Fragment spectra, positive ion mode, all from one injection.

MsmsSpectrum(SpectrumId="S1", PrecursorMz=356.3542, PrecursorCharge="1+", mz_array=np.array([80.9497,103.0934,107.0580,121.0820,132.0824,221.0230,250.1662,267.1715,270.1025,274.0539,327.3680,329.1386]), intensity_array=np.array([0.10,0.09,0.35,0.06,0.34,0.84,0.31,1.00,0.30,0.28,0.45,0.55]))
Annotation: Composition C22H46NO2+; not identified further. Much of the strong signal is not assigned to this ion. Elutes at 23.7 min.

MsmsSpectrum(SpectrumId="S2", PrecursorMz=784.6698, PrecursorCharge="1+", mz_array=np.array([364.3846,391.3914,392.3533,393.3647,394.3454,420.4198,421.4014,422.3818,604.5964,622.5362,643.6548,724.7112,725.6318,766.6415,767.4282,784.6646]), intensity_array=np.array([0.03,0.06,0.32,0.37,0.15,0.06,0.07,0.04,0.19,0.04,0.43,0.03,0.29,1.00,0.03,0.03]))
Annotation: Tentative composition C46H90NO8+. Elutes at 23.7 min.

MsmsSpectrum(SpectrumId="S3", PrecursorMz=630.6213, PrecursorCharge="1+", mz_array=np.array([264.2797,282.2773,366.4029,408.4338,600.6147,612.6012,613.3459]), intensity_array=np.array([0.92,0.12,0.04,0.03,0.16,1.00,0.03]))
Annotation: Composition C42H80NO2+; not identified further. This scan alone may not settle the call. Elutes at 23.7 min.

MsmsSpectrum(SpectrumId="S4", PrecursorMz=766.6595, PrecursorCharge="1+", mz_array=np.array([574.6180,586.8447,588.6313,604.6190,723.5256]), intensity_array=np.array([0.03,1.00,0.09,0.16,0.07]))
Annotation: Composition C46H88NO7+; not identified further. This scan alone may not settle the call. Much of the strong signal is not assigned to this ion. Elutes at 23.7 min.

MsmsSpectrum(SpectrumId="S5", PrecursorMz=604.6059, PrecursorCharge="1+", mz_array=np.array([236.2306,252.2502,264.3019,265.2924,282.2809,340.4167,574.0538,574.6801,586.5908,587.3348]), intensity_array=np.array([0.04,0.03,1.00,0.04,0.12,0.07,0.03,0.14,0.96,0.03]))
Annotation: Composition C40H78NO2+; not identified further. This scan alone may not settle the call. Much of the strong signal is not assigned to this ion. Elutes at 23.8 min.

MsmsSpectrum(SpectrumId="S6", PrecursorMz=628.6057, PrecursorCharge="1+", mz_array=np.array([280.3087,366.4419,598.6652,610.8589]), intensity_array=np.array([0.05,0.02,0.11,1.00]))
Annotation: Composition C42H78NO2+; not identified further. This scan alone may not settle the call. Much of the strong signal is not assigned to this ion. Elutes at 23.8 min.

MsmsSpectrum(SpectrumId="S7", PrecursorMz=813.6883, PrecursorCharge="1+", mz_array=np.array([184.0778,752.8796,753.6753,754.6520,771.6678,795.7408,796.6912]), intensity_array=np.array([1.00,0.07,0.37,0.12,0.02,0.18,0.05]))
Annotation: Likely the lipid SM 42:2;O2 (C47H93N2O6P, [M+H]+). Estimated probability 0.85. Elutes at 23.8 min.
Peak formulas, by exact mass: 754.6520 C45H89NO5P+

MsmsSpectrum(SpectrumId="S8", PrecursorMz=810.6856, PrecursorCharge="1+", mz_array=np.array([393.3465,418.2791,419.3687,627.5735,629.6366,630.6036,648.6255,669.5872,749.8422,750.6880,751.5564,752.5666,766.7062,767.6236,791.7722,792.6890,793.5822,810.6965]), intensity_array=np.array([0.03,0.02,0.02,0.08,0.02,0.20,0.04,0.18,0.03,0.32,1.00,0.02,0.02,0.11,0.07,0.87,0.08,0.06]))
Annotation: Tentative composition C48H92NO8+. Much of the strong signal is not assigned to this ion. Elutes at 23.8 min.

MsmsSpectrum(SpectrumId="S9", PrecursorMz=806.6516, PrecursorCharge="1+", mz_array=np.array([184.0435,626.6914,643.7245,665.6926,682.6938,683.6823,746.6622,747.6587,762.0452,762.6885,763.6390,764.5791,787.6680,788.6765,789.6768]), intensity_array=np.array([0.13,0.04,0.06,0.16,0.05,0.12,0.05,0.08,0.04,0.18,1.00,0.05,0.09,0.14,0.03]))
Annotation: Tentative composition C46H89NNaO8+. Another ion of the same compound would help confirm this. Elutes at 23.8 min.

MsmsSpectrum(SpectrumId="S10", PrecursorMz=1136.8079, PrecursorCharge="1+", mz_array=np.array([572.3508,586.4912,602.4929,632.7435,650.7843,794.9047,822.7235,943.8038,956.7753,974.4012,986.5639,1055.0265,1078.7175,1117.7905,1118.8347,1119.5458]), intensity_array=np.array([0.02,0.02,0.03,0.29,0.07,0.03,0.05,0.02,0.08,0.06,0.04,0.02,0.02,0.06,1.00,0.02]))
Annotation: Tentative composition C60H114NO18+. This scan alone may not settle the call. Much of the strong signal is not assigned to this ion. Elutes at 23.9 min.

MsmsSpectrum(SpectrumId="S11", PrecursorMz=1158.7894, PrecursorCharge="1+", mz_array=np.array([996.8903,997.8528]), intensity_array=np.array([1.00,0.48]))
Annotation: Tentative composition C60H113NNaO18+. Another ion of the same compound would help confirm this. Elutes at 23.9 min.

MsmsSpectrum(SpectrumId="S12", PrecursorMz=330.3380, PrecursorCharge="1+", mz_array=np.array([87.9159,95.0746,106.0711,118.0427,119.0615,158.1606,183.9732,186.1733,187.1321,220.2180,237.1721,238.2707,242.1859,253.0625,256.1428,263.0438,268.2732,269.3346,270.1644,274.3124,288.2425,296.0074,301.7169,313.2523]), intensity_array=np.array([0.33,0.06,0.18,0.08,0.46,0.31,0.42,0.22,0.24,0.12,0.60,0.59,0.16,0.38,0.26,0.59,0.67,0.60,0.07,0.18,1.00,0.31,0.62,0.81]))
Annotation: Tentative composition C20H44NO2+. Much of the strong signal is not assigned to this ion. Elutes at 23.9 min.

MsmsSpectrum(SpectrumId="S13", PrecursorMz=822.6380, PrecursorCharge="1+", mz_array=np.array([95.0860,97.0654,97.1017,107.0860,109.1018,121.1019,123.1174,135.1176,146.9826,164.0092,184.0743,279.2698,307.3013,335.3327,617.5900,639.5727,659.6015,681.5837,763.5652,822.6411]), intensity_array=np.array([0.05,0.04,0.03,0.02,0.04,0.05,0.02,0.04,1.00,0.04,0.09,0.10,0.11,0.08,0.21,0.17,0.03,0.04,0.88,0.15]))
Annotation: Ion C46H90NNaO7P+, likely [M+Na]+ of C46H90NO7P; structure open. Estimated probability 0.74. Elutes at 24.0 min.
Peak formulas, by exact mass: 822.6411 C46H90NNaO7P+ precursor; 763.5652 C43H81NaO7P+; 335.3327 C23H43O+; 307.3013 C21H39O+; 279.2698 C19H35O+; 146.9826 C2H5NaO4P+; 121.1019 C9H13+; 109.1018 C8H13+; 95.0860 C7H11+

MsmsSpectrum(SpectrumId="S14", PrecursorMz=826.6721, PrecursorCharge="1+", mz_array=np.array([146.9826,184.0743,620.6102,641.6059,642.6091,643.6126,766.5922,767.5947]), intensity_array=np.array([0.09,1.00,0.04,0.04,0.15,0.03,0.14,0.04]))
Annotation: Ion C48H93NO7P+, likely [M+H]+ of C48H92NO7P; structure open. Estimated probability 0.89. Elutes at 24.0 min.
Peak formulas, by exact mass: 766.5922 C45H83O7P+•; 641.6059 C47H77+; 184.0743 C5H15NO4P+

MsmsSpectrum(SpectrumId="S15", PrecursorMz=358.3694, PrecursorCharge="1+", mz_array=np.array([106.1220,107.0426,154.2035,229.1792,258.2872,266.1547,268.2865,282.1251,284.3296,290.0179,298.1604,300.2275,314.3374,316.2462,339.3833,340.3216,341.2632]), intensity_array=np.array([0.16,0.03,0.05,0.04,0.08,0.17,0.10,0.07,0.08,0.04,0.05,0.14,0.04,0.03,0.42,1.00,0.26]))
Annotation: Tentative composition C22H48NO2+. Elutes at 24.0 min.

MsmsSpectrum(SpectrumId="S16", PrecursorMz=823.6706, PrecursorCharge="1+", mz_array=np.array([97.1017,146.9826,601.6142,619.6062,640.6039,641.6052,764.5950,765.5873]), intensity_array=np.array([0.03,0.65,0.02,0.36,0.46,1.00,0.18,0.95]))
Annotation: A weak lead: SM 41:1;O2, C46H93N2O6P, [M+Na]+. This scan alone may not settle the call. Estimated probability 0.53. Elutes at 24.0 min.
Peak formulas, by exact mass: 764.5950 C43H84NNaO6P+; 640.6039 C41H79NNaO2+; 146.9826 C2H5NaO4P+

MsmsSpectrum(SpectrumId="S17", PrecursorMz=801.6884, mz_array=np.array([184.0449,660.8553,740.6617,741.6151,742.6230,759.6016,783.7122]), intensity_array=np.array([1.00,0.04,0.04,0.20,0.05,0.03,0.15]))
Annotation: Likely the lipid SM 41:1;O2 (C46H93N2O6P, [M+H]+). This scan alone may not settle the call. Estimated probability 0.81. Elutes at 24.1 min.

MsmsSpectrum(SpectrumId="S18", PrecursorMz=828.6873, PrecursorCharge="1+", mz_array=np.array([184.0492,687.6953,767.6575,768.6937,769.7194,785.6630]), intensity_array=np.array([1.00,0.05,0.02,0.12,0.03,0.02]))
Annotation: Tentative composition C48H95NO7P+. This scan alone may not settle the call. Elutes at 24.1 min.

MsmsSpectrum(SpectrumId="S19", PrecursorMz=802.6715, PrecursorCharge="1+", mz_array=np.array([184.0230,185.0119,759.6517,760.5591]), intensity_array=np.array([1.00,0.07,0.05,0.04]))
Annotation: Tentative composition C46H93NO7P+. This scan alone may not settle the call. Elutes at 24.1 min.

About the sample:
Species: Homo sapiens
Mass spectrometer: LTQ Orbitrap Velos
Preparation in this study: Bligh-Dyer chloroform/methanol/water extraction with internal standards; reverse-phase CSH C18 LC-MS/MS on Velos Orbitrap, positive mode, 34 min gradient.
Strain: HEK293T
Treatment: viral protein NSP6 plasmid
Time: 48 h
Material: cells
Data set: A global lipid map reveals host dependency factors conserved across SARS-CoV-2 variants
